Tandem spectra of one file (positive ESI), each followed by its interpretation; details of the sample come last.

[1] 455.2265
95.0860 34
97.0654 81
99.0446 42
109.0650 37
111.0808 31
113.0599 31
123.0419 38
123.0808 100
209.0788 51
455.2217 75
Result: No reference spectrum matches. Candidate ion formulas, none certain: C21H36NaO9+ (score 0.09, explains 100%). Small ions: 113.0599 C6H9O2+, 111.0808 C7H11O+, 109.0650 C7H9O+, 99.0446 C5H7O2+, 97.0654 C6H9O+, 95.0860 C7H11+. RT = 270 s

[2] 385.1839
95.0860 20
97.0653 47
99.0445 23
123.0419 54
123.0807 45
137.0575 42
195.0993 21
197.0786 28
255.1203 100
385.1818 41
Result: Likely formula C17H30O8 ([M+Na]+, ion C17H30NaO8+). This ion alone may not settle the call. RT = 272 s.
Fragment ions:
  95.0860 C7H11+
  97.0653 C6H9O+
  99.0445 C5H7O2+
  137.0575 C6H10NaO2+
  195.0993 C9H16NaO3+ (C8H14O5 lost)
  197.0786 C8H14NaO4+ (C9H16O4 lost)
  255.1203 C11H20NaO5+ (C6H10O3 lost)
  385.1818 C17H30NaO8+ precursor

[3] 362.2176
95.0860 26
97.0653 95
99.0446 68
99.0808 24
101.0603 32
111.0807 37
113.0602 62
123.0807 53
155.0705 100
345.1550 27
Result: Likely formula C17H28O7 ([M+NH4]+, ion C17H32NO7+). RT = 281 s.
Fragment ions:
  95.0860 C7H11+
  97.0653 C6H9O+
  99.0446 C5H7O2+
  99.0808 C6H11O+
  101.0603 C5H9O2+
  111.0807 C7H11O+
  113.0602 C6H9O2+
  155.0705 C8H11O3+

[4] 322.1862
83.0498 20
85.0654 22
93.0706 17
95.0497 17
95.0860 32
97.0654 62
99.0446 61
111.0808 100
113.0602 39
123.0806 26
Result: Likely formula C14H24O7 ([M+NH4]+, ion C14H28NO7+). RT = 284 s.
Fragment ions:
  83.0498 C5H7O+
  85.0654 C5H9O+
  93.0706 C7H9+
  95.0497 C6H7O+
  95.0860 C7H11+
  97.0654 C6H9O+
  99.0446 C5H7O2+
  111.0808 C7H11O+
  113.0602 C6H9O2+

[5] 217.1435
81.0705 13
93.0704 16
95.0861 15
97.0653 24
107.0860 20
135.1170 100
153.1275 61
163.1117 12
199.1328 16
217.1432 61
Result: [M+H]+ of C11H20O4, probably Undecanedioic acid, O=C(O)CCCCCCCCCC(=O)O. Class: Fatty Acyls. RT = 285 s.
Chance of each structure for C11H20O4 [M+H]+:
  Undecanedioic acid, O=C(O)CCCCCCCCCC(=O)O 75%
  other 25%
Fragment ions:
  81.0705 C6H9+ (C5H12O4 lost)
  93.0704 C7H9+ (C4H12O4 lost)
  95.0861 C7H11+ (C4H10O4 lost)
  97.0653 C6H9O+ (C5H12O3 lost)
  107.0860 C8H11+ (C3H10O4 lost)
  153.1275 C10H17O+ (CH2O2 + H2O lost)
  163.1117 C11H15O+ (3 H2O lost)
  199.1328 C11H19O3+ (H2O lost)
  217.1432 C11H21O4+ precursor

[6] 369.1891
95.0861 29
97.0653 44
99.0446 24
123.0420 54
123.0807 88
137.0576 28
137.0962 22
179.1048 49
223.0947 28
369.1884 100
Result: Likely formula C17H30O7 ([M+Na]+, ion C17H30NaO7+). This scan alone may not settle the call. RT = 285 s.
Fragment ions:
  95.0861 C7H11+
  97.0653 C6H9O+
  99.0446 C5H7O2+
  137.0576 C6H10NaO2+
  179.1048 C9H16NaO2+ (C8H14O5 lost)
  223.0947 C10H16NaO4+ (C7H14O3 lost)
  369.1884 C17H30NaO7+ precursor

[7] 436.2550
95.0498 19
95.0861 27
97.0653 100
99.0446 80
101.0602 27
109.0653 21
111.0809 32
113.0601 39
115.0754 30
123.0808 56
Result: Likely formula C20H34O9 ([M+NH4]+, ion C20H38NO9+). RT = 288 s.
Fragment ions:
  95.0498 C6H7O+
  95.0861 C7H11+
  97.0653 C6H9O+
  99.0446 C5H7O2+
  101.0602 C5H9O2+
  109.0653 C7H9O+
  111.0809 C7H11O+
  113.0601 C6H9O2+
  115.0754 C6H11O2+

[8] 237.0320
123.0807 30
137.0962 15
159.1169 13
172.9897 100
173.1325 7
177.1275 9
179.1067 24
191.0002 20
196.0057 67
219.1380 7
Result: Reads as iron adduct ion (FeC9H13N2O2+). RT = 291 s

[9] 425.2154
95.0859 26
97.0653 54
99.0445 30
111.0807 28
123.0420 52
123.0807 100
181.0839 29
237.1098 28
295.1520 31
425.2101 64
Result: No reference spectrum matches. Candidate ion formulas, none certain: C20H34NaO8+ (score 0.11, explains 100%). Small ions: 111.0807 C7H11O+, 99.0445 C5H7O2+, 97.0653 C6H9O+, 95.0859 C7H11+. RT = 292 s

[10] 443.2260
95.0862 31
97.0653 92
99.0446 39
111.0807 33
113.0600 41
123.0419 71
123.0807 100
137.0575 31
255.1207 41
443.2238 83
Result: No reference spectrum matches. No formula scored well. Small ions: 113.0600 C6H9O2+, 111.0807 C7H11O+, 99.0446 C5H7O2+, 97.0653 C6H9O+, 95.0862 C7H11+. RT = 293 s

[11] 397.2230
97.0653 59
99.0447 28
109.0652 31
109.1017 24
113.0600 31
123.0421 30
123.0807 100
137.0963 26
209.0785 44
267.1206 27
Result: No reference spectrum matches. No formula scored well. Small ions: 113.0600 C6H9O2+, 109.1017 C8H13+, 109.0652 C7H9O+, 99.0447 C5H7O2+, 97.0653 C6H9O+. RT = 294 s

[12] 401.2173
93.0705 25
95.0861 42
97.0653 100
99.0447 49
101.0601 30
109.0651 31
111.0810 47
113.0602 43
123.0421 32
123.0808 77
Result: Best ion formula, uncertain: C20H33O8+. RT = 301 s.
Fragment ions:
  93.0705 C7H9+
  95.0861 C7H11+
  97.0653 C6H9O+
  99.0447 C5H7O2+
  101.0601 C5H9O2+
  109.0651 C7H9O+
  111.0810 C7H11O+
  113.0602 C6H9O2+

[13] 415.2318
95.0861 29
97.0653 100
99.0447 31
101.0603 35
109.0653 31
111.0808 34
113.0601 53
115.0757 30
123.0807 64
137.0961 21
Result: Likely formula C21H34O8 ([M+H]+, ion C21H35O8+). RT = 303 s.
Fragment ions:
  95.0861 C7H11+
  97.0653 C6H9O+
  99.0447 C5H7O2+
  101.0603 C5H9O2+
  109.0653 C7H9O+
  111.0808 C7H11O+
  113.0601 C6H9O2+
  115.0757 C6H11O2+

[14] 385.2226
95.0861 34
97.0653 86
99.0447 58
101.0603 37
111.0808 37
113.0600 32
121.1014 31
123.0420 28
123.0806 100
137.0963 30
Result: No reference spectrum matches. Candidate ion formulas, none certain: C20H33O7+ (score 0.72, explains 87%). Under C20H33O7+: assigned ions: 113.0600 C6H9O2+, 111.0808 C7H11O+, 101.0603 C5H9O2+, 99.0447 C5H7O2+, 97.0653 C6H9O+, 95.0861 C7H11+. RT = 304 s

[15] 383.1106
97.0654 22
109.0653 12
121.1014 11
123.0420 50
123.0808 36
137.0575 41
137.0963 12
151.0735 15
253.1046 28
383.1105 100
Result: Likely formula C16H24O8 ([M+K]+, ion C16H24KO8+). This ion alone may not settle the call. RT = 305 s.
Fragment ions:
  97.0654 C6H9O+
  109.0653 C7H9O+
  383.1105 C16H24KO8+ precursor

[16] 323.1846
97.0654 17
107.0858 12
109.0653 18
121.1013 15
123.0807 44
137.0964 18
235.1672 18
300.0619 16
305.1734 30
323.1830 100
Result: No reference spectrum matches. No formula scored well. Small ions: 109.0653 C7H9O+, 107.0858 C8H11+, 97.0654 C6H9O+. RT = 306 s

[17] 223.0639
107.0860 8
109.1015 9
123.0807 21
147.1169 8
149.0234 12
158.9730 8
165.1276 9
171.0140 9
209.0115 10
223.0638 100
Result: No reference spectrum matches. No formula scored well. Small ions: 107.0860 C8H11+. RT = 308 s

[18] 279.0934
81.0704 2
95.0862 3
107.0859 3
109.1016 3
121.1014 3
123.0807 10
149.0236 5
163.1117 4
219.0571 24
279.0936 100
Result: Best ion formula, uncertain: C18H16OP+. This scan alone may not settle the call. RT = 310 s

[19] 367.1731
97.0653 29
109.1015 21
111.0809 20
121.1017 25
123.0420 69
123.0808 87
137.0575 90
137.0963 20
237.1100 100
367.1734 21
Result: Best ion formula, uncertain: C17H28NaO7+. RT = 321 s.
Fragment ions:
  97.0653 C6H9O+
  109.1015 C8H13+
  111.0809 C7H11O+
  137.0575 C6H10NaO2+
  237.1100 C11H18NaO4+ (C6H10O3 lost)
  367.1734 C17H28NaO7+ precursor

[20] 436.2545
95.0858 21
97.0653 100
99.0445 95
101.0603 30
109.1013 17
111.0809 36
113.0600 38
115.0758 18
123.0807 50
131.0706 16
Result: Likely formula C20H34O9 ([M+NH4]+, ion C20H38NO9+). RT = 323 s.
Fragment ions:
  95.0858 C7H11+
  97.0653 C6H9O+
  99.0445 C5H7O2+
  101.0603 C5H9O2+
  109.1013 C8H13+
  111.0809 C7H11O+
  113.0600 C6H9O2+
  115.0758 C6H11O2+
  131.0706 C6H11O3+

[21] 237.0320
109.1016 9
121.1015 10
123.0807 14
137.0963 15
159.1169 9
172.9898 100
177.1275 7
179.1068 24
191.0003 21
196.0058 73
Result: Reads as iron adduct ion (FeC9H13N2O2+). RT = 323 s

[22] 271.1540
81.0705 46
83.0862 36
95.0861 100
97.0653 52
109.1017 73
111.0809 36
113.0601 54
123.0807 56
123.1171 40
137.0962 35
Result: Likely formula C14H22O5 ([M+H]+, ion C14H23O5+). RT = 324 s.
Fragment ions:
  81.0705 C6H9+ (C8H14O5 lost)
  83.0862 C6H11+ (C8H12O5 lost)
  95.0861 C7H11+ (C7H12O5 lost)
  97.0653 C6H9O+ (C8H14O4 lost)
  109.1017 C8H13+ (C6H10O5 lost)
  111.0809 C7H11O+ (C7H12O4 lost)
  113.0601 C6H9O2+ (C8H14O3 lost)

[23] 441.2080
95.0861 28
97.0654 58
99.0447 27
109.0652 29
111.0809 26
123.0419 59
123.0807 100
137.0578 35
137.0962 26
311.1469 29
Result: Likely formula C20H34O9 ([M+Na]+, ion C20H34NaO9+). This scan alone may not settle the call. RT = 324 s.
Fragment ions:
  95.0861 C7H11+
  97.0654 C6H9O+
  99.0447 C5H7O2+
  109.0652 C7H9O+
  111.0809 C7H11O+
  137.0578 C6H10NaO2+
  311.1469 C14H24NaO6+ (C6H10O3 lost)

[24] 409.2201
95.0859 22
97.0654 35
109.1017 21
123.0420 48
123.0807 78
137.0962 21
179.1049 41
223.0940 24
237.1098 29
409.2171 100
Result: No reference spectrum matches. Candidate ion formulas, none certain: C20H34NaO7+ (score 0.21, explains 100%). Small ions: 109.1017 C8H13+, 97.0654 C6H9O+, 95.0859 C7H11+. RT = 331 s

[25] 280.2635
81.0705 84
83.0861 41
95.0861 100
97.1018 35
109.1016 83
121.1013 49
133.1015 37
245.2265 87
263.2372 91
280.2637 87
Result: Probably FA 18:2 amide, C18H33NO, as [M+H]+. RT = 335 s.
Fragment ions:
  81.0705 C6H9+ (C12H25NO lost)
  83.0861 C6H11+ (C12H23NO lost)
  95.0861 C7H11+ (C11H23NO lost)
  97.1018 C7H13+ (C11H21NO lost)
  109.1016 C8H13+ (C10H21NO lost)
  133.1015 C10H13+ (C8H21NO lost)
  245.2265 C18H29+ (H2O + NH3 lost)
  263.2372 C18H31O+ (NH3 lost)
  280.2637 C18H34NO+ precursor

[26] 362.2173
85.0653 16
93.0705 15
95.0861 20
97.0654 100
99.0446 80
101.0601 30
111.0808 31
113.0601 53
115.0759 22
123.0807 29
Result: Likely formula C17H28O7 ([M+NH4]+, ion C17H32NO7+). RT = 335 s.
Fragment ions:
  85.0653 C5H9O+
  93.0705 C7H9+
  95.0861 C7H11+
  97.0654 C6H9O+
  99.0446 C5H7O2+
  101.0601 C5H9O2+
  111.0808 C7H11O+
  113.0601 C6H9O2+
  115.0759 C6H11O2+

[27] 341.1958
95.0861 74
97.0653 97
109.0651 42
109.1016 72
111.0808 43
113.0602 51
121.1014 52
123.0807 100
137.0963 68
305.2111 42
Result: Best ion formula, uncertain: C18H29O6+. RT = 337 s.
Fragment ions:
  95.0861 C7H11+
  97.0653 C6H9O+
  109.0651 C7H9O+
  109.1016 C8H13+
  111.0808 C7H11O+
  113.0602 C6H9O2+

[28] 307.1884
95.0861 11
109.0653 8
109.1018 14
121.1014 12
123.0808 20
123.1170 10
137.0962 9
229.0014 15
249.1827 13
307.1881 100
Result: Best ion formula, uncertain: C16H28NaO4+. RT = 338 s.
Fragment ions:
  95.0861 C7H11+
  109.0653 C7H9O+ (C9H19NaO3 lost)
  109.1018 C8H13+ (C8H15NaO4 lost)
  249.1827 C14H26NaO2+ (C2H2O2 lost)
  307.1881 C16H28NaO4+ precursor

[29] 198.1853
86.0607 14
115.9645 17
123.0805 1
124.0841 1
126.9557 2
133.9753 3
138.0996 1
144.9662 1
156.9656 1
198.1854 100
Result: Best ion formula, uncertain: C12H24NO+. RT = 342 s

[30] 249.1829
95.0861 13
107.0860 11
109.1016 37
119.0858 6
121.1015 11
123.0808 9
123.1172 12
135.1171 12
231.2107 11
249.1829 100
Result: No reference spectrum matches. No formula scored well. Small ions: 109.1016 C8H13+, 95.0861 C7H11+. RT = 343 s

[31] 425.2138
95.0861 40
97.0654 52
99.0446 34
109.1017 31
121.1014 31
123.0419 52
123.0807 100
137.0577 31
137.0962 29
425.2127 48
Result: Best ion formula, uncertain: C20H34NaO8+. RT = 343 s.
Fragment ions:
  95.0861 C7H11+
  97.0654 C6H9O+
  99.0446 C5H7O2+
  109.1017 C8H13+
  137.0577 C6H10NaO2+
  425.2127 C20H34NaO8+ precursor

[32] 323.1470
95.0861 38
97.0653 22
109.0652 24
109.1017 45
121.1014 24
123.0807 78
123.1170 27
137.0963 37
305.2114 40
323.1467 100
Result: Best ion formula, uncertain: C15H24NaO6+. RT = 344 s.
Fragment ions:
  95.0861 C7H11+
  97.0653 C6H9O+
  109.0652 C7H9O+
  109.1017 C8H13+
  323.1467 C15H24NaO6+ precursor

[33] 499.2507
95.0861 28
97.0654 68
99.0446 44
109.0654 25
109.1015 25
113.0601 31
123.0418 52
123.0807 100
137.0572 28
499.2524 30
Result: Best ion formula, uncertain: C23H40NaO10+. RT = 346 s.
Fragment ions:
  95.0861 C7H11+
  97.0654 C6H9O+
  99.0446 C5H7O2+
  109.0654 C7H9O+
  109.1015 C8H13+
  113.0601 C6H9O2+
  137.0572 C6H10NaO2+
  499.2524 C23H40NaO10+ precursor

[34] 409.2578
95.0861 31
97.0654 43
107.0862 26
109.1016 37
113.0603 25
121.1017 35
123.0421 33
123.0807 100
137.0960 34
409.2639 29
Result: Best ion formula, uncertain: C23H37O6+. This spectrum alone may not be enough to confirm it. RT = 350 s.
Fragment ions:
  95.0861 C7H11+
  97.0654 C6H9O+
  107.0862 C8H11+
  109.1016 C8H13+
  113.0603 C6H9O2+
  409.2639 C23H37O6+ precursor

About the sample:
MS platform: Q Exactive
Study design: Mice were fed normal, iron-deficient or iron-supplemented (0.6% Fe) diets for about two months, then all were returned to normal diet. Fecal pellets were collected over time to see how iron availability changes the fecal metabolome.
Run type: blank
Method: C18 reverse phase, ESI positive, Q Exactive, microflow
Data set: 09182020 Mouse diet study microflow
